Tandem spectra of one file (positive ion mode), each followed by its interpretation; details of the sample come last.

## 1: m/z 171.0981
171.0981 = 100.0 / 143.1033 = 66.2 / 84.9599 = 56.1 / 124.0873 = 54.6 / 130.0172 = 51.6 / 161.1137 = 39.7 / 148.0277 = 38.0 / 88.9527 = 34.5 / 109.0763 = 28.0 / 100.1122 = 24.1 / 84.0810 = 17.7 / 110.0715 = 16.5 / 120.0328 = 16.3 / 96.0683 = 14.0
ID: Precursor loses CO to 143.1033. Observed at 0.2 min.

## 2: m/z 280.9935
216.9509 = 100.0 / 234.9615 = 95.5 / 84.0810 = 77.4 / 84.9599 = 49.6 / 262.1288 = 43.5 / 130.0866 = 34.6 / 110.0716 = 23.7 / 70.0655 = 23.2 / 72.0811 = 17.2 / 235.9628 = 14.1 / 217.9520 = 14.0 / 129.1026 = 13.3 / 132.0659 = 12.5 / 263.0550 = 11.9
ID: Low-mass fragments fit 72.0811 C4H10N+, 70.0655 C4H8N+. Observed at 0.2 min.

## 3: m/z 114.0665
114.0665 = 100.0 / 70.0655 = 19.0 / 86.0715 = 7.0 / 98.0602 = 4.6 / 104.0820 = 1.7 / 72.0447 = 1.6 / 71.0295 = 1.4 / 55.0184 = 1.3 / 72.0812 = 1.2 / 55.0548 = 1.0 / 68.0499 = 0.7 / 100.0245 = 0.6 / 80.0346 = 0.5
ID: Ion formula C4H8N3O+; adduct and structure open. Observed at 0.3 min.

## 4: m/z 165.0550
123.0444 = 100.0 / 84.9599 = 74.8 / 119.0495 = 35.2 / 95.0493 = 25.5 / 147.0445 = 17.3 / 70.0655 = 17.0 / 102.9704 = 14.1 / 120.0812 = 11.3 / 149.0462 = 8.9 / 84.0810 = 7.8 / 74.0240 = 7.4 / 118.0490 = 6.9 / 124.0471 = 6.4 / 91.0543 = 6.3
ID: Precursor loses H2O to 147.0445, C2H2O to 123.0444, CH2O2 to 119.0495. Low-mass fragments fit 123.0444 C7H7O2+, 95.0493 C6H7O+, 91.0543 C7H7+. Observed at 0.3 min.

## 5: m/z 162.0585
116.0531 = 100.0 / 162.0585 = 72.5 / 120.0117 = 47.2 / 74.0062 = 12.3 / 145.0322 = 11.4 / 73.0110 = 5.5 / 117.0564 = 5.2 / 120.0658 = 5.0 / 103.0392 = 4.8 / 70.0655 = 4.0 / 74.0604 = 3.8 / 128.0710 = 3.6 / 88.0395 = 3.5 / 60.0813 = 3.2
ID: Tentatively S-allyl-L-cysteine, C=CCSCC(N)C(=O)O (C6H11NO2S, [M+H]+). Class: Carboxylic acids and derivatives. Observed at 0.3 min.
Fragment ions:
73.0110 C3H5S+ (C3H7NO2 lost)
74.0062 C2H4NS+ (C4H8O2 lost)
116.0531 C5H10NS+ (CH2O2 lost)
120.0117 C3H6NO2S+ (C3H6 lost)
145.0322 C6H9O2S+ (NH3 lost)
162.0585 precursor
Chance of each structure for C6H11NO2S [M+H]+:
S-allyl-L-cysteine, C=CCSCC(N)C(=O)O 57%
6-methylthiomorpholine-3-carboxylic acid, CC1CNC(C(=O)O)CS1 5%
5-methylthiomorpholine-3-carboxylic acid, CC1CSCC(C(=O)O)N1 3%
something else 35%

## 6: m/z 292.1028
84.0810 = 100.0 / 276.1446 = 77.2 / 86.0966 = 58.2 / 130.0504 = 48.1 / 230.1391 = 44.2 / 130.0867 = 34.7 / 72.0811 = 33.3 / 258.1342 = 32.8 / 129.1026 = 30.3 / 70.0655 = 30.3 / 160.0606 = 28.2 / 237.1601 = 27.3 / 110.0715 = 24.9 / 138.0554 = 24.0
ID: Ion formula C11H18NO8+; adduct and structure open. This scan alone may not settle the call. Observed at 0.3 min.
Fragment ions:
70.0655 C4H8N+
72.0811 C4H10N+
84.0810 C5H10N+
86.0966 C5H12N+
130.0504 C5H8NO3+ (C6H10O5 lost)
130.0867 C6H12NO2+ (C5H6O6 lost)
138.0554 C7H8NO2+ (C4H10O6 lost)
160.0606 C6H10NO4+ (C5H8O4 lost)
Chance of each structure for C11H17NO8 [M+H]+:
N-Fructosyl pyroglutamate, O=C(O)C1CCC(=O)N1CC1(O)OC(CO)C(O)C1O 9%
O=C(O)C1CCC(=O)N1C1OC(CO)C(O)C(O)C1O (in silico) 4%
O=C(O)C1CCC(=O)N1C1(CO)OC(CO)C(O)C1O 3%
something else 84%

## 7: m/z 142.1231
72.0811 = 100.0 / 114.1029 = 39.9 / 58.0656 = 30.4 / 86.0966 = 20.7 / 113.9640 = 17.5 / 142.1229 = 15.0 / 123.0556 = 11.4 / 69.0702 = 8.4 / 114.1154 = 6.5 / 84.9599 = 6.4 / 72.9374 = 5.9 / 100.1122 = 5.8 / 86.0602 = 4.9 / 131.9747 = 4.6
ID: Ion C8H16NO+, likely [M+H]+ of C8H15NO; structure open. Observed at 0.3 min.
Fragment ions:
58.0656 C3H8N+ (C5H8O lost)
69.0702 C5H9+ (C3H7NO lost)
72.0811 C4H10N+ (C4H6O lost)
86.0602 C4H8NO+ (C4H8 lost)
86.0966 C5H12N+ (C3H4O lost)
100.1122 C6H14N+ (C2H2O lost)
142.1229 precursor

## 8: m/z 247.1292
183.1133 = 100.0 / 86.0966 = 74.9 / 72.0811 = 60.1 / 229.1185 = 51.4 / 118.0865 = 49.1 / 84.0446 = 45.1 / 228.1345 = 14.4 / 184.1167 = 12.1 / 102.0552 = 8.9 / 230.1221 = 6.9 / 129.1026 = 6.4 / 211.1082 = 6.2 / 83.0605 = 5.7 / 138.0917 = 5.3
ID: [M+H]+ of C10H18N2O5; a weak lead is H-glu-val-oh, CC(C)C(NC(=O)C(N)CCC(=O)O)C(=O)O or something close to it. Observed at 0.3 min.
Fragment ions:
72.0811 C4H10N+ (C6H9NO5 lost)
83.0605 C4H7N2+ (C6H12O5 lost)
84.0446 C4H6NO+ (C6H13NO4 lost)
86.0966 C5H12N+ (C5H7NO5 lost)
102.0552 C4H8NO2+ (C6H11NO3 lost)
118.0865 C5H12NO2+ (C5H7NO3 lost)
129.1026 C6H13N2O+ (C4H6O4 lost)
138.0917 C8H12NO+ (C2H7NO4 lost)
183.1133 C9H15N2O2+ (CH2O2 + H2O lost)
211.1082 C10H15N2O3+ (2 H2O lost)
229.1185 C10H17N2O4+ (H2O lost)
Chance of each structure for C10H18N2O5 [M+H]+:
H-glu-val-oh, CC(C)C(NC(=O)C(N)CCC(=O)O)C(=O)O 64%
gamma-glutamylvaline, CC(C)C(NC(=O)CCC(N)C(=O)O)C(=O)O 4%
something else 32%

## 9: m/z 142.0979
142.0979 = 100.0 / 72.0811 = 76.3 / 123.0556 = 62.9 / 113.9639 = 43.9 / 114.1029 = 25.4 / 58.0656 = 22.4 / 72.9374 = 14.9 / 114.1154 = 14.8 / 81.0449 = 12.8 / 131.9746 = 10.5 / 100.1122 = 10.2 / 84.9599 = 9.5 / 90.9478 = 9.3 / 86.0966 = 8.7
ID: Best ion formula, uncertain: C6H12N3O+. This spectrum alone may not be enough to confirm it. Observed at 0.3 min.

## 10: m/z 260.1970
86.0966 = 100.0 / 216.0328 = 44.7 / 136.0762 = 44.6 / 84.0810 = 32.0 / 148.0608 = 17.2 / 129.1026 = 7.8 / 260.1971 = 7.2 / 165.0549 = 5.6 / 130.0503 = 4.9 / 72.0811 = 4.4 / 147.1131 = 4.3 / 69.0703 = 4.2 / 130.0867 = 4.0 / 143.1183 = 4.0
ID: [M+H]+ of C12H25N3O3; a weak lead is Lysyl-Isoleucine, CCC(C)C(NC(=O)C(N)CCCCN)C(=O)O or something close to it. Class: Carboxylic acids and derivatives. Observed at 0.3 min.
Fragment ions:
69.0703 C5H9+ (C7H17N3O3 lost)
72.0811 C4H10N+ (C8H16N2O3 lost)
84.0810 C5H10N+ (C7H16N2O3 lost)
86.0966 C5H12N+ (C7H14N2O3 lost)
129.1026 C6H13N2O+ (C6H13NO2 lost)
130.0503 C5H8NO3+ (C7H18N2 lost)
136.0762 C8H10NO+ (C4H16N2O2 lost)
147.1131 C6H15N2O2+ (C6H11NO lost)
260.1971 precursor

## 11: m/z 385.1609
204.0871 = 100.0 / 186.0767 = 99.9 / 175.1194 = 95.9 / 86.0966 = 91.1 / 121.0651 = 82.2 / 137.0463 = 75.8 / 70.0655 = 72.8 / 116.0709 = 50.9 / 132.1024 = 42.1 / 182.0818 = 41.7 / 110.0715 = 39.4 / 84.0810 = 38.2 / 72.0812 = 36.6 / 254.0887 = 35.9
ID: Ion C17H25N2O8+, likely [M+H]+ of C17H24N2O8; structure open. This scan alone may not settle the call. Observed at 0.4 min.
Fragment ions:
70.0655 C4H8N+
72.0812 C4H10N+
84.0810 C5H10N+
86.0966 C5H12N+
116.0709 C5H10NO2+
121.0651 C8H9O+
132.1024 C6H14NO2+
182.0818 C9H12NO3+
186.0767 C8H12NO4+ (C9H13NO4 lost)
204.0871 C8H14NO5+ (C9H11NO3 lost)
Chance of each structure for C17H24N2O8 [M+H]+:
O=C(CCC(NCC(O)CO)C(=O)O)NC(Cc1ccc(O)cc1)C(=O)O (in silico) 18%
something else 82%

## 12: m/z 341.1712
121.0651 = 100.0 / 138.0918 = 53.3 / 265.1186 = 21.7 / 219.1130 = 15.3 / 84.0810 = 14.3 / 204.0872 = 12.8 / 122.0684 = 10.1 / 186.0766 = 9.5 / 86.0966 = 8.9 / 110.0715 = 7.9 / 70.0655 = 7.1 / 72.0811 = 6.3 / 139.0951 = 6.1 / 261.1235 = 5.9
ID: Best ion formula, uncertain: C16H25N2O6+. Observed at 0.4 min.
Fragment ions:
70.0655 C4H8N+
72.0811 C4H10N+
84.0810 C5H10N+
86.0966 C5H12N+
121.0651 C8H9O+
138.0918 C8H12NO+
186.0766 C8H12NO4+ (C8H13NO2 lost)
204.0872 C8H14NO5+ (C8H11NO lost)
219.1130 C12H15N2O2+ (C4H10O4 lost)
261.1235 C14H17N2O3+ (C2H8O3 lost)
265.1186 C13H17N2O4+ (C3H8O2 lost)

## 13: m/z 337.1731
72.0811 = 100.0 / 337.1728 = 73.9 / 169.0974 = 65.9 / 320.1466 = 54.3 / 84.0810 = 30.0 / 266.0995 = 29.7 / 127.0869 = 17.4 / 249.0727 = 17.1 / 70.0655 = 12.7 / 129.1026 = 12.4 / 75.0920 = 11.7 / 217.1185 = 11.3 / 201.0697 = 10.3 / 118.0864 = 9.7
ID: Best ion formula, uncertain: C13H29N4O2S2+. Observed at 0.4 min.
Fragment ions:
70.0655 C4H8N+
72.0811 C4H10N+
75.0920 C3H11N2+
84.0810 C5H10N+
118.0864 C5H12NO2+
127.0869 C6H11N2O+
129.1026 C6H13N2O+
169.0974 C8H13N2O2+ (C5H16N2S2 lost)
201.0697 C8H13N2O2S+ (C5H16N2S lost)
249.0727 C9H17N2O2S2+ (C4H12N2 lost)
266.0995 C9H20N3O2S2+ (C4H9N lost)
320.1466 C13H26N3O2S2+ (NH3 lost)
337.1728 precursor
Chance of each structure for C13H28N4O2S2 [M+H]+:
CSSCC(NC(C)=O)C(=O)NCCCNCCCCN (in silico) 17%
something else 83%

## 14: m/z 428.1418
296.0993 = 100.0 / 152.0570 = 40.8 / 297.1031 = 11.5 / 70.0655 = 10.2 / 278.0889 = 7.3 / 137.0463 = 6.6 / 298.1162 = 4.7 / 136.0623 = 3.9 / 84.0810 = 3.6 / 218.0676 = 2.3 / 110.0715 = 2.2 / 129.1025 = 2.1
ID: Ion C16H22N5O9+, likely [M+H]+ of C16H21N5O9; structure open. Observed at 0.4 min.
Fragment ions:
70.0655 C4H8N+
137.0463 C5H5N4O+
152.0570 C5H6N5O+
278.0889 C11H12N5O4+ (C5H10O5 lost)
296.0993 C11H14N5O5+ (C5H8O4 lost)
298.1162 C11H16N5O5+ (C5H6O4 lost)

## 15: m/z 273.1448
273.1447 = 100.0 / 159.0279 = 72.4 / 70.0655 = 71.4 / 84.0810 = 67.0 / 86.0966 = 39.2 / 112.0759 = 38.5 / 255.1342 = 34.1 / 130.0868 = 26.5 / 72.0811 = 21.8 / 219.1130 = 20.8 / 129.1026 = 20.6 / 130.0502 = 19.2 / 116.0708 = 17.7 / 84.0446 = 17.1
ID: Ion C12H21N2O5+, likely [M+H]+ of C12H20N2O5; structure open. Observed at 0.4 min.
Fragment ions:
70.0655 C4H8N+
72.0811 C4H10N+
84.0446 C4H6NO+ (C8H15NO4 lost)
84.0810 C5H10N+ (C7H11NO5 lost)
86.0966 C5H12N+ (C7H9NO5 lost)
112.0759 C6H10NO+ (C6H11NO4 lost)
116.0708 C5H10NO2+ (C7H11NO3 lost)
129.1026 C6H13N2O+ (C6H8O4 lost)
130.0502 C5H8NO3+ (C7H13NO2 lost)
130.0868 C6H12NO2+ (C6H9NO3 lost)
219.1130 C12H15N2O2+ (3 H2O lost)
255.1342 C12H19N2O4+ (H2O lost)
273.1447 precursor
Chance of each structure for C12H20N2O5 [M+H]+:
4-[5-(3,4-dihydroxybutyl)pyrazin-2-yl]butane-1,2,3-triol, OCC(O)CCc1cnc(CC(O)C(O)CO)cn1 6%
1-[6-(4-hydroxybutyl)pyrazin-2-yl]butane-1,2,3,4-tetrol, OCCCCc1cncc(C(O)C(O)C(O)CO)n1 5%
something else 89%

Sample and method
Organism: Homo sapiens
Mass spectrometer: Q Exactive
Preparation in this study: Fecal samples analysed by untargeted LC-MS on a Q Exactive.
Material: feces
Clinical group: inflammatory bowel disease
Dataset: IBD Stool Samples Metabolomics
Accession: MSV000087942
